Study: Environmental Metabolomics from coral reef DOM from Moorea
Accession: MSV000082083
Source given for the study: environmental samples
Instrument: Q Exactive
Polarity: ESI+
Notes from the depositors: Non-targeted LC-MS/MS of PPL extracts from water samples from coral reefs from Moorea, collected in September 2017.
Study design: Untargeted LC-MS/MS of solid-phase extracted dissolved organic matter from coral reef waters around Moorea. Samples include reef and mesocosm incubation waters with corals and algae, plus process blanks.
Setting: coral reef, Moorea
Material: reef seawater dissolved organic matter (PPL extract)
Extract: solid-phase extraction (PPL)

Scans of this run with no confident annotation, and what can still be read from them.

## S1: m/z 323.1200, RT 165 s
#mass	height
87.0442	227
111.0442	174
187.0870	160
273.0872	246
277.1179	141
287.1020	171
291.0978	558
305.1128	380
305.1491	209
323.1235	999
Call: Small ions: 111.0442 C6H7O2+, 87.0442 C4H7O2+.

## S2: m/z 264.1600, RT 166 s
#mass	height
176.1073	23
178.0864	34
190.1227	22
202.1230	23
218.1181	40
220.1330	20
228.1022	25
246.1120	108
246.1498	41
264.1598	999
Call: Best ion formula, uncertain: C15H22NO3+. Confidence 0.89.
Peaks: 176.1073 C11H14NO+ (loss of C4H8O2) | 178.0864 C10H12NO2+ (loss of C5H10O) | 190.1227 C12H16NO+ (loss of C3H6O2) | 202.1230 C13H16NO+ (loss of C2H6O2) | 218.1181 C13H16NO2+ (loss of C2H6O) | 220.1330 C13H18NO2+ (loss of C2H4O) | 246.1498 C15H20NO2+ (loss of H2O) | 264.1598 C15H22NO3+ (precursor)

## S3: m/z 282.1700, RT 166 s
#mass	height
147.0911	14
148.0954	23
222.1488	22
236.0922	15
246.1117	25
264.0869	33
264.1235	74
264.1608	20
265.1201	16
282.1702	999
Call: C15H24NO4+; most likely C15H23NO4 as [M+H]+. No structure assigned.

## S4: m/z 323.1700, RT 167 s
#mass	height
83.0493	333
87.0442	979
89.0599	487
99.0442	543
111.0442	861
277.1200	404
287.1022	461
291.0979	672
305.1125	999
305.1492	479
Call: Small ions: 111.0442 C6H7O2+, 99.0442 C5H7O2+, 89.0599 C4H9O2+, 87.0442 C4H7O2+, 83.0493 C5H7O+.

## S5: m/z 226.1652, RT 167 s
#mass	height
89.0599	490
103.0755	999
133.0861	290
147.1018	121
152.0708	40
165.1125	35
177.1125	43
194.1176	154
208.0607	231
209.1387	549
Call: Likely COCCOCCOCCOCCO (C9H20O5, [M+NH4]+). Likely class: Organooxygen compounds. Confidence 0.71.
Chance of each structure for C9H20O5 [M+NH4]+: 71% COCCOCCOCCOCCO | 29% none of these
Peaks: 89.0599 C4H9O2+ | 103.0755 C5H11O2+ | 133.0861 C6H13O3+ (loss of C3H11NO2) | 147.1018 C7H15O3+ (loss of C2H9NO2) | 177.1125 C8H17O4+ (loss of CH7NO) | 209.1387 C9H21O5+ (loss of NH3)

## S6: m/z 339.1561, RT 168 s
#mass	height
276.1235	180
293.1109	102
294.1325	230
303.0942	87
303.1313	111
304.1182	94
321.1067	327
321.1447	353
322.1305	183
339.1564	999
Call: Composition C16H23N2O6+; not identified further. This scan alone may not settle the call. Confidence 0.90.
Chance of each structure for C16H22N2O6 [M+H]+: 11% Pyriferine b, C=C1CCC(OC)C(=O)C1=C(O)C1(C)NC(=O)CCC(N)C(=O)O1 | 89% none of these
Peaks: 276.1235 C15H18NO4+ (loss of CH5NO2) | 304.1182 C16H18NO5+ (loss of H2O + NH3) | 321.1447 C16H21N2O5+ (loss of H2O) | 339.1564 C16H23N2O6+ (precursor)

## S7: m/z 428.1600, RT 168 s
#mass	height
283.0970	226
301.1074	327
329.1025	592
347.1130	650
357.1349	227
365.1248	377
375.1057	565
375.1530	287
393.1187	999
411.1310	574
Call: Likely metal adduct ion. This scan alone may not settle the call. Confidence 0.73.

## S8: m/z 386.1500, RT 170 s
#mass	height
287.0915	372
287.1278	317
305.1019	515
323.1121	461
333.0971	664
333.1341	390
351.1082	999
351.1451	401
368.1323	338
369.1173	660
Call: Probably not a sample metabolite as such: calcium adduct ion, CaC16H28NO7+. Confidence 0.64.

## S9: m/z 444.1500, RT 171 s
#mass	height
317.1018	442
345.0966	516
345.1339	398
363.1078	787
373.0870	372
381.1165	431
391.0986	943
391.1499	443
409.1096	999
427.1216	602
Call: C19H26NO11+; most likely C19H22O11 as [M+NH4]+. No structure assigned. Confidence 0.96.
Peaks: 317.1018 C17H17O6+ | 345.0966 C18H17O7+ (loss of CH9NO4) | 363.1078 C18H19O8+ (loss of CH7NO3)

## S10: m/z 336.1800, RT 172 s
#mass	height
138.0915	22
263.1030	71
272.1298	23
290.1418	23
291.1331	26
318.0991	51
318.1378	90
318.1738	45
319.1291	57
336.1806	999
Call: Best ion formula, uncertain: C18H26NO5+.

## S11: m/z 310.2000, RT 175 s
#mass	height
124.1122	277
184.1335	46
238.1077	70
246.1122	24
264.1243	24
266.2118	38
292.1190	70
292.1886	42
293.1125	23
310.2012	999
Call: Best ion formula, uncertain: C17H28NO4+. This scan alone may not settle the call. Confidence 0.70.
Peaks: 124.1122 C8H14N+ | 184.1335 C10H18NO2+ | 238.1077 C12H16NO4+ (loss of C5H12) | 266.2118 C16H28NO2+ (loss of CO2) | 310.2012 C17H28NO4+ (precursor)

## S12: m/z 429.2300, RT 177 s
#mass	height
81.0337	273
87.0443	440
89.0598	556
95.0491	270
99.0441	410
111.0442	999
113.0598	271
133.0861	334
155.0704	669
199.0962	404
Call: Small ions: 155.0704 C8H11O3+, 133.0861 C6H13O3+, 113.0598 C6H9O2+, 111.0442 C6H7O2+, 99.0441 C5H7O2+, 95.0491 C6H7O+, 89.0598 C4H9O2+, 87.0443 C4H7O2+, 81.0337 C5H5O+. Ranked ion formulas (unconfirmed): C22H37O6S+ (86% of fragment height).

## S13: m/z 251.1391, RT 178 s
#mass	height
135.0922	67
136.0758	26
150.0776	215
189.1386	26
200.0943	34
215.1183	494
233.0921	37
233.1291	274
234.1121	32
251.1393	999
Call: C13H19N2O3+; most likely C13H18N2O3 as [M+H]+. No structure assigned. Confidence 0.72.
Peaks: 135.0922 C8H11N2+ | 136.0758 C8H10NO+ | 189.1386 C12H17N2+ (loss of CH2O3) | 215.1183 C13H15N2O+ (loss of 2 H2O) | 233.1291 C13H17N2O2+ (loss of H2O) | 234.1121 C13H16NO3+ (loss of NH3) | 251.1393 C13H19N2O3+ (precursor)

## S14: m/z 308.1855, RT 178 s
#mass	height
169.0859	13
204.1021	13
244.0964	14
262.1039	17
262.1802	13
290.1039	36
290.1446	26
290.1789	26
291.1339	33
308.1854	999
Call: Best ion formula, uncertain: C17H26NO4+. This scan alone may not settle the call.

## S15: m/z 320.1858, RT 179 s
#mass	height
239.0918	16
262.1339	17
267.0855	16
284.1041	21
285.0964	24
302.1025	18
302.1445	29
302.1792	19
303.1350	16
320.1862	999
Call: Best ion formula, uncertain: C18H26NO4+.
